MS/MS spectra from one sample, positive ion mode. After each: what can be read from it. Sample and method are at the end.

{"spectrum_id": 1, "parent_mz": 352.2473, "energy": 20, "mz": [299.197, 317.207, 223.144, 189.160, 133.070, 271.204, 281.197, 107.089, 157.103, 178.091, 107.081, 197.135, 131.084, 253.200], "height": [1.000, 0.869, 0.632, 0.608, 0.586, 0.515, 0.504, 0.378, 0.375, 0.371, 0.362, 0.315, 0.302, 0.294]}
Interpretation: The ion is C20H34NO4+. This scan alone may not settle the call. Some main peaks are unassigned, so the spectrum may be mixed. RT = 56 s

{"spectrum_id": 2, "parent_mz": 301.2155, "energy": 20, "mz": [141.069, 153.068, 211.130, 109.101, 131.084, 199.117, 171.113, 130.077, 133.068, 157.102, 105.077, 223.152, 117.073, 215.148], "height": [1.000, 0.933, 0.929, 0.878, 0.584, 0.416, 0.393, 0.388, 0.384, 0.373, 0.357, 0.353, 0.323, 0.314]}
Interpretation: Best ion formula, uncertain: C20H29O2+. Some main peaks are unassigned, so the spectrum may be mixed. RT = 56 s

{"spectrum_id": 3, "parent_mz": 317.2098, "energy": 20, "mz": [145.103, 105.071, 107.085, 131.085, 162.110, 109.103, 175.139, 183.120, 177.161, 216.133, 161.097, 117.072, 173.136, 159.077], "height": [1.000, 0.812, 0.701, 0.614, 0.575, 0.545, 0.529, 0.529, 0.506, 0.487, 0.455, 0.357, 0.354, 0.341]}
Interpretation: The ion is C20H29O3+. This scan alone may not settle the call. Some main peaks are unassigned, so the spectrum may be mixed. RT = 57 s

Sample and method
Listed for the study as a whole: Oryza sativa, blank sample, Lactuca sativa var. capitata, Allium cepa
Mass spectrometer: Waters Xevo G2 Q-Tof
Sample metadata: organism: Zingiber mioga; tissue: spike inflorescence
Project: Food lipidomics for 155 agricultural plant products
